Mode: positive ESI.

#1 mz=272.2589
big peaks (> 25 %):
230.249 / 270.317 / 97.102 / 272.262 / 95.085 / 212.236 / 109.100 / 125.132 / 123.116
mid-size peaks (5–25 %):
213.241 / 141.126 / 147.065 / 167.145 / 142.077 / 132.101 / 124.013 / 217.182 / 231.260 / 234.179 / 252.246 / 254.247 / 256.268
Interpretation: Neutral losses: H2O to 254.247, C2H4O2 to 212.236. Fragments with one fitting formula: 125.132 C9H17+. Retention 291 s.

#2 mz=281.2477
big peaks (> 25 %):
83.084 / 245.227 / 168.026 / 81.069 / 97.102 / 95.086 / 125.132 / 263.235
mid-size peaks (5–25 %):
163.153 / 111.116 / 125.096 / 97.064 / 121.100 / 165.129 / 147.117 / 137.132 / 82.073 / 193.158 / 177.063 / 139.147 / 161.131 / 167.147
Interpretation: The ion is C18H33O2+. Retention 291 s.

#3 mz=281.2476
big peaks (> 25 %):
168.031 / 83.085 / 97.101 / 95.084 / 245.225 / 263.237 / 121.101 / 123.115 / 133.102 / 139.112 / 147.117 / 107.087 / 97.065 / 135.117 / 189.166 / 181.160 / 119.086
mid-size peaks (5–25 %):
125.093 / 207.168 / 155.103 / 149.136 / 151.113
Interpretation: The ion is C18H33O2+. Retention 292 s.

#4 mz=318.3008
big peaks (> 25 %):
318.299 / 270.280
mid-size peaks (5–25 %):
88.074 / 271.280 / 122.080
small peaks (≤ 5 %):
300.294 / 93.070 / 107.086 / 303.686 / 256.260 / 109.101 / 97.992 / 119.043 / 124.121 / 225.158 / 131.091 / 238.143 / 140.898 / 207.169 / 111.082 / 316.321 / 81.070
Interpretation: Ion formula probably C18H40NO3+. Retention 292 s.

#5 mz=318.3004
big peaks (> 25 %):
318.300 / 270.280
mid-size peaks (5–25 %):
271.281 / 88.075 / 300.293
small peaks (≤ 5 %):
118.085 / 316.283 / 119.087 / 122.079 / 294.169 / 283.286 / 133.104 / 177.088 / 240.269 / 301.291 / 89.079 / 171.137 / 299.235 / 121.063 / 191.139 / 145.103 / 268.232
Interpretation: Ion formula probably C18H40NO3+. Retention 293 s.

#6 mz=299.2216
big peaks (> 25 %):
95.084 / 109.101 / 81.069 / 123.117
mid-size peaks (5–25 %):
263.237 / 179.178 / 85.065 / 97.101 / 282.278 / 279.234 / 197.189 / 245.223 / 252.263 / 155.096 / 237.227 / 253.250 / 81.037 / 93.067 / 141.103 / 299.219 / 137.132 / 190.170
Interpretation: C17H31O4+; most likely C17H30O4 as [M+H]+. No structure assigned. This scan alone may not settle the call. Confidence 0.79. Retention 294 s.
Assigned peaks: 299.219 precursor | 197.189 C13H25O+ | 179.178 C13H23+ | 137.132 C10H17+ | 123.117 C9H15+ | 109.101 C8H13+ | 97.101 C7H13+ | 95.084 C7H11+ | 81.069 C6H9+

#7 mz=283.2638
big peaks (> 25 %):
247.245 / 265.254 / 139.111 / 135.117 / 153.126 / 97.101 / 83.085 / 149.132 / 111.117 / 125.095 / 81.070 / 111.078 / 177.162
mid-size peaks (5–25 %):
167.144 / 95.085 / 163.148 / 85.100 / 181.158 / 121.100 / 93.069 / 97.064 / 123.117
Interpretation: The ion is C18H35O2+. Confidence 1.00. Retention 309 s.
Assigned peaks: 181.158 C12H21O+ | 153.126 C10H17O+ | 149.132 C11H17+ | 139.111 C9H15O+ | 125.095 C8H13O+ | 123.117 C9H15+ | 121.100 C9H13+ | 111.117 C8H15+ | 97.101 C7H13+ | 97.064 C6H9O+ | 95.085 C7H11+ | 93.069 C7H9+ | 85.100 C6H13+ | 83.085 C6H11+ | 81.070 C6H9+

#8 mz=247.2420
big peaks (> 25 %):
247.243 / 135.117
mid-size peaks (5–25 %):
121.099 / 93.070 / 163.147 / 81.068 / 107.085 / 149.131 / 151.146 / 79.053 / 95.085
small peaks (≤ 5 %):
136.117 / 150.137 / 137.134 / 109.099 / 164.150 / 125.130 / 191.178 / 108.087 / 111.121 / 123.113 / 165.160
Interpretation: Neutral losses: C4H8 to 191.178. Fragments with one fitting formula: 163.147 C12H19+, 149.131 C11H17+, 107.085 C8H11+, 95.085 C7H11+, 79.053 C6H7+. Retention 317 s.

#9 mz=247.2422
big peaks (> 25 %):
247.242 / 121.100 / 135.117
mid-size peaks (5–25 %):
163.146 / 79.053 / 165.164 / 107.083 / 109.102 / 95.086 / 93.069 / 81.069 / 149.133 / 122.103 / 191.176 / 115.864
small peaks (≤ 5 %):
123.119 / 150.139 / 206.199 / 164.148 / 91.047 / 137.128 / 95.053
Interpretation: Ion formula probably C18H31+. This scan alone may not settle the call. Retention 318 s.

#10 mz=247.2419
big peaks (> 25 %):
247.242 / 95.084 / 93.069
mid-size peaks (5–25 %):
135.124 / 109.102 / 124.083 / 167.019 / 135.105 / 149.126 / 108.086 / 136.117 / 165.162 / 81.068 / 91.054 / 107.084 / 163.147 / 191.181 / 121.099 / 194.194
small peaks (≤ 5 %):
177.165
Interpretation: Ion formula probably C18H31+. Retention 319 s.

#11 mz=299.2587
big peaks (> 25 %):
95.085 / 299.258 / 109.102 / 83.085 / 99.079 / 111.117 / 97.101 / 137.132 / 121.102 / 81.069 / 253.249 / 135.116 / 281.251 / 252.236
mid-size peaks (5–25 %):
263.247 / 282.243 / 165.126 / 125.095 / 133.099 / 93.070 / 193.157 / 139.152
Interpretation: The ion is C18H35O3+. Retention 320 s.

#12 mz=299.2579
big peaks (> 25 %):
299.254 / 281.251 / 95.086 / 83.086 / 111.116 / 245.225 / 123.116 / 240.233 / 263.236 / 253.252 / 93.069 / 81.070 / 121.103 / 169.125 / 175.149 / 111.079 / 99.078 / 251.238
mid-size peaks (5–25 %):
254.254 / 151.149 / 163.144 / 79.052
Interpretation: Neutral losses: 2 H2O to 263.236, CH2O2 to 253.252, 3 H2O to 245.225. Fragments with one fitting formula: 123.116 C9H15+, 111.116 C8H15+, 95.086 C7H11+, 93.069 C7H9+, 83.086 C6H11+, 81.070 C6H9+. Retention 321 s.

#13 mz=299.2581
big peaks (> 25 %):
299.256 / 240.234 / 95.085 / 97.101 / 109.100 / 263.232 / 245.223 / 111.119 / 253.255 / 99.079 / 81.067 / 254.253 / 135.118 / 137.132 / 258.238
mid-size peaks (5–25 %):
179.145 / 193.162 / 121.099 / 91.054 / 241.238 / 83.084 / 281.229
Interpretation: The ion is C18H35O3+. Some main peaks are unassigned, so the spectrum may be mixed. Retention 322 s.

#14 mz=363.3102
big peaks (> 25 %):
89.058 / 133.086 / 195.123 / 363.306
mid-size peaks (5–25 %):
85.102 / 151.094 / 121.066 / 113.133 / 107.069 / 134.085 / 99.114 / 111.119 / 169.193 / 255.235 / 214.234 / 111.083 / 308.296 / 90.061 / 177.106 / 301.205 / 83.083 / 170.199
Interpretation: The ion is C20H43O5+. Retention 325 s.

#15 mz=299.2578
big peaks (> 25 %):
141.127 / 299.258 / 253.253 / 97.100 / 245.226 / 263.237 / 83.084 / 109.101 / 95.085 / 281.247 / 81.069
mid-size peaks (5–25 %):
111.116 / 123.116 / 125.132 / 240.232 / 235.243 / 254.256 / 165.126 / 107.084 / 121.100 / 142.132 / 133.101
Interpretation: C18H35O3+; most likely C18H34O3 as [M+H]+. No structure assigned. Likely class: Fatty Acyls. Confidence 0.88. Retention 326 s.
Assigned peaks: 299.258 precursor | 281.247 C18H33O2+ (H2O lost) | 263.237 C18H31O+ (2 H2O lost) | 245.226 C18H29+ (3 H2O lost) | 141.127 C9H17O+ | 133.101 C10H13+ | 125.132 C9H17+ | 123.116 C9H15+ | 121.100 C9H13+ | 111.116 C8H15+ | 109.101 C8H13+ | 107.084 C8H11+ | 97.100 C7H13+ | 95.085 C7H11+ | 83.084 C6H11+ | 81.069 C6H9+
Possible structures for C18H34O3 [M+H]+ (probability): 10-Oxooctadecanoic acid, CCCCCCCCC(=O)CCCCCCCCC(=O)O 26% | FA 18:1+1O, CCCCCCCCC1OC1CCCCCCCC(=O)O 5% | none of these 69%

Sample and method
Organism: Homo sapiens
Instrument: maXis
Material: feces (swab extract)
Extract: 90% ethanol-water
Study: AMG Veg 500 09222016
